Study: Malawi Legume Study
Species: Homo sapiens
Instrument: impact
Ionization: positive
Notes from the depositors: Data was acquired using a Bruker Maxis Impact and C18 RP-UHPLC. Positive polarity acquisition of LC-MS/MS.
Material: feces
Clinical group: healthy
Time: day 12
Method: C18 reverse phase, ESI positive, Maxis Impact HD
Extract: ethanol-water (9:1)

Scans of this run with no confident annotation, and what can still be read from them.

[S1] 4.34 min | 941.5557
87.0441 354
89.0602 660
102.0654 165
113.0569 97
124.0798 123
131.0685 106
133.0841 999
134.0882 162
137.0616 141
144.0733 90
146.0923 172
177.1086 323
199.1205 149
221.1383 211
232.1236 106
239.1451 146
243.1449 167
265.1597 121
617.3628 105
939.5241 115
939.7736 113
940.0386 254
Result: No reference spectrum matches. Formula: undetermined. Low-mass fragments fit 102.0654 C3H8N3O+, 89.0602 C4H9O2+, 87.0441 C4H7O2+.

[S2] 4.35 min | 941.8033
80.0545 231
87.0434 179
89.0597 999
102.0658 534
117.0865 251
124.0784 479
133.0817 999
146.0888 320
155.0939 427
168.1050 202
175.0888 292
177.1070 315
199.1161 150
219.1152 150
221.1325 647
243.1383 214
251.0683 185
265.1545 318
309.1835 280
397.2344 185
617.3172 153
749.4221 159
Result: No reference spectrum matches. Formula: undetermined. Low-mass fragments fit 89.0597 C4H9O2+, 87.0434 C4H7O2+.

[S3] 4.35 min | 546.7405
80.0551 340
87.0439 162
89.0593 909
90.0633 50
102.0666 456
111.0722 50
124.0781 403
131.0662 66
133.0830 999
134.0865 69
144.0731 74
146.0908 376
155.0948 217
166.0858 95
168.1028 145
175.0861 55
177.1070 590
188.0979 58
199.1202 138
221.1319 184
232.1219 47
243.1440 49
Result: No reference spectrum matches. Formula: undetermined. Low-mass fragments fit 89.0593 C4H9O2+, 87.0439 C4H7O2+.

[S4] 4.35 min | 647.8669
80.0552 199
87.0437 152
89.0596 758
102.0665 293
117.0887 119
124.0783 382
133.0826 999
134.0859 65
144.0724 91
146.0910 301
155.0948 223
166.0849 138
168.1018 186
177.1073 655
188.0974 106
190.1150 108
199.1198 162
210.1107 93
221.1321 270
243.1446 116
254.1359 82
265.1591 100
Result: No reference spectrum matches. Formula: undetermined. Low-mass fragments fit 89.0596 C4H9O2+, 87.0437 C4H7O2+.

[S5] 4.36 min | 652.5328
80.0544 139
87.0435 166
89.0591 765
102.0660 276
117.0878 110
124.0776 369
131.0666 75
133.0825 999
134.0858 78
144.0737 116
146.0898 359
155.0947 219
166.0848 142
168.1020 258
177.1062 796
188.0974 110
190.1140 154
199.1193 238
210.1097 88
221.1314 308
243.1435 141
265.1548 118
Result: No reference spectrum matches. Formula: undetermined. Low-mass fragments fit 89.0591 C4H9O2+, 87.0435 C4H7O2+.

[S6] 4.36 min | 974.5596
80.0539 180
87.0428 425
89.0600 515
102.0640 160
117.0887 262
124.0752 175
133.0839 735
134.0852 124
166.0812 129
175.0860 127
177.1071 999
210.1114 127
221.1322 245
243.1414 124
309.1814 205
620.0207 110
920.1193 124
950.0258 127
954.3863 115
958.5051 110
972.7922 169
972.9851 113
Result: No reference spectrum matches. Formula: undetermined. Low-mass fragments fit 89.0600 C4H9O2+, 87.0428 C4H7O2+.

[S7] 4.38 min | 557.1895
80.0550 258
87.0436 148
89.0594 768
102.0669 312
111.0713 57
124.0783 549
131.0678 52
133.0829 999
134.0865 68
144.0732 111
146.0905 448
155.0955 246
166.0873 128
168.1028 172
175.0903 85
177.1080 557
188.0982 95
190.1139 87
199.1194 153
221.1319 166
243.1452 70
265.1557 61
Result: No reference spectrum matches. Formula: undetermined. Low-mass fragments fit 89.0594 C4H9O2+, 87.0436 C4H7O2+.

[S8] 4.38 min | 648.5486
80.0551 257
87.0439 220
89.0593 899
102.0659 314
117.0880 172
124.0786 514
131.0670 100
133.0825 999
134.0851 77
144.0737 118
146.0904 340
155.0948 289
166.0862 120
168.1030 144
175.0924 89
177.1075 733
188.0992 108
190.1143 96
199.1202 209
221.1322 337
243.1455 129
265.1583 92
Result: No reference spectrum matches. Formula: undetermined. Low-mass fragments fit 89.0593 C4H9O2+, 87.0439 C4H7O2+.

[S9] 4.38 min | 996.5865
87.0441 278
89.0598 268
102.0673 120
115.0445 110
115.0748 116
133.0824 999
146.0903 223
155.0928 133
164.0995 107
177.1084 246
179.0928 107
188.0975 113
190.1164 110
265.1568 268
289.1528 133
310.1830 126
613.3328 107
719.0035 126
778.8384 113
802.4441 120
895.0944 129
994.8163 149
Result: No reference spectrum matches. Formula: undetermined. Low-mass fragments fit 89.0598 C4H9O2+, 87.0441 C4H7O2+.

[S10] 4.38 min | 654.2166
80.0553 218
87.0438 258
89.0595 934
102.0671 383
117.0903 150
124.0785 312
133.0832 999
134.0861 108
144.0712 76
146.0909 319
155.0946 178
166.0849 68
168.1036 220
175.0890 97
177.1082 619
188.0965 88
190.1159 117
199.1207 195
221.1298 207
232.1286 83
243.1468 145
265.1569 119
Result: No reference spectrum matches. Formula: undetermined. Low-mass fragments fit 89.0595 C4H9O2+, 87.0438 C4H7O2+.

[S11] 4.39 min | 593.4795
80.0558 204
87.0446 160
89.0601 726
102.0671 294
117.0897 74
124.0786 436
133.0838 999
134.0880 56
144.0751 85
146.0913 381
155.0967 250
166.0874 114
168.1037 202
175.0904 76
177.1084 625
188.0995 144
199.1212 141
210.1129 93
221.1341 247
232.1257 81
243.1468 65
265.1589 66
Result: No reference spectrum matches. Formula: undetermined. Low-mass fragments fit 146.0913 C5H12N3O2+, 89.0601 C4H9O2+, 87.0446 C4H7O2+.

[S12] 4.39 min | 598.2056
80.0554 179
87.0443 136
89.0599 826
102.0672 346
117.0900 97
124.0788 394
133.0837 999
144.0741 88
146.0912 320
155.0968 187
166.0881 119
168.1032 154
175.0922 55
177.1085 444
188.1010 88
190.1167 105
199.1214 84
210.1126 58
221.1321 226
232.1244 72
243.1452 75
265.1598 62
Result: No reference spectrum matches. Formula: undetermined. Low-mass fragments fit 146.0912 C5H12N3O2+, 89.0599 C4H9O2+, 87.0443 C4H7O2+.

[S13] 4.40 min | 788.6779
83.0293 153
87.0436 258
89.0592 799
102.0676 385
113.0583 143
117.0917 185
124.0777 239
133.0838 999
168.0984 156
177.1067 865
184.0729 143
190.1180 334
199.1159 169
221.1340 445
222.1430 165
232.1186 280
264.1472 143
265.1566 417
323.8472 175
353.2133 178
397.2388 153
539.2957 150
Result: Ion formula probably C49H90NO6+. This spectrum alone may not be enough to confirm it. Much of the strong signal is not assigned to this ion.

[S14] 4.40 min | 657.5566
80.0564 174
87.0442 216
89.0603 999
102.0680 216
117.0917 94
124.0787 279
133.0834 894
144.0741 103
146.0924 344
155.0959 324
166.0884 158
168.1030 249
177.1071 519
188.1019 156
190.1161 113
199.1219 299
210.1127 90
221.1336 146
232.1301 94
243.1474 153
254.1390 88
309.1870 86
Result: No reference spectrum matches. Formula: undetermined. Low-mass fragments fit 89.0603 C4H9O2+, 87.0442 C4H7O2+.

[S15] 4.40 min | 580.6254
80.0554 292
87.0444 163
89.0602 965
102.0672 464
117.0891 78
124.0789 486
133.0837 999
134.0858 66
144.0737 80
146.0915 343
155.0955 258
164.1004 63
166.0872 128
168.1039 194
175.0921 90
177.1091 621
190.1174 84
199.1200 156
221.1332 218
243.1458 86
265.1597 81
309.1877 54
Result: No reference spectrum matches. Formula: undetermined. Low-mass fragments fit 146.0915 C5H12N3O2+, 89.0602 C4H9O2+, 87.0444 C4H7O2+.

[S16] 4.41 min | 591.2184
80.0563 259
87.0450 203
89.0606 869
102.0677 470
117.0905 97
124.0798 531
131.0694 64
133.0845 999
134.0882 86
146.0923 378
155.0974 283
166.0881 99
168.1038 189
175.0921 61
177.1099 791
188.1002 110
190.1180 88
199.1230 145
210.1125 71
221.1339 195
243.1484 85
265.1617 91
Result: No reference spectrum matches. Formula: undetermined. Low-mass fragments fit 89.0606 C4H9O2+, 87.0450 C4H7O2+.

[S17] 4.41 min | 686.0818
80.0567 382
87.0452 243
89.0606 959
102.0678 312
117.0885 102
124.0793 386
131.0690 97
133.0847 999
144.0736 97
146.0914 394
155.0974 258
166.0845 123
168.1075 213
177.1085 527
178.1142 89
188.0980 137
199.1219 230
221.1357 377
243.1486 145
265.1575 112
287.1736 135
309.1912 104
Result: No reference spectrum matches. Formula: undetermined. Low-mass fragments fit 146.0914 C5H12N3O2+, 89.0606 C4H9O2+, 87.0452 C4H7O2+.

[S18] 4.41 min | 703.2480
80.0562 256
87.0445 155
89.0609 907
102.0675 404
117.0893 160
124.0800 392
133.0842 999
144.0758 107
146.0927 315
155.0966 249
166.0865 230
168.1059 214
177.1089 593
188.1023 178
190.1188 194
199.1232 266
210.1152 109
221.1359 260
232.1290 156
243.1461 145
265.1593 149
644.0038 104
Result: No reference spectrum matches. Formula: undetermined. Low-mass fragments fit 144.0758 C5H10N3O2+, 89.0609 C4H9O2+, 87.0445 C4H7O2+.

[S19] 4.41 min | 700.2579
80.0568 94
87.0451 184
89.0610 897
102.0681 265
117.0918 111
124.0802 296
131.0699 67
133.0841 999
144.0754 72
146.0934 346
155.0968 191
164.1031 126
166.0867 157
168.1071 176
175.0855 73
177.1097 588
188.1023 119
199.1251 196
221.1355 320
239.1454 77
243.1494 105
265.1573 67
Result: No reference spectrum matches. Formula: undetermined. Low-mass fragments fit 117.0918 C6H13O2+, 89.0610 C4H9O2+, 87.0451 C4H7O2+.

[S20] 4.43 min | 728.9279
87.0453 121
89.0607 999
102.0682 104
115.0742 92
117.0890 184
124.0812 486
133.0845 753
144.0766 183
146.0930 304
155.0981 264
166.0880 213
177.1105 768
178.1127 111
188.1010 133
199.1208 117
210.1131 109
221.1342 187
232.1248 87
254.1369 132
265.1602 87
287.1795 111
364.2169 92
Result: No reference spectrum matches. Formula: undetermined. Low-mass fragments fit 89.0607 C4H9O2+, 87.0453 C4H7O2+.

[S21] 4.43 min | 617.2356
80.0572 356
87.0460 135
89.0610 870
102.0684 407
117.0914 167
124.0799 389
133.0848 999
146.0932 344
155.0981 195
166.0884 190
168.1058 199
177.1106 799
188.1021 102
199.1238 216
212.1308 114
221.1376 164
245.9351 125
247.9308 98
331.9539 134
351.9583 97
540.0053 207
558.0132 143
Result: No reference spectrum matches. Formula: undetermined. Low-mass fragments fit 89.0610 C4H9O2+.

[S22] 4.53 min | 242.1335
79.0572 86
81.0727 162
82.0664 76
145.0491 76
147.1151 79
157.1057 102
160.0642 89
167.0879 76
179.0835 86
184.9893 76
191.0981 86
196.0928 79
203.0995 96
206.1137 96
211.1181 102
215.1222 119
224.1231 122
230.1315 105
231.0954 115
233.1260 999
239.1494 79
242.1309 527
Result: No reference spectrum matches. Formula: undetermined. Losses from the precursor: H2O to 224.1231, HCN to 215.1222. Low-mass fragments fit 82.0664 C5H8N+.
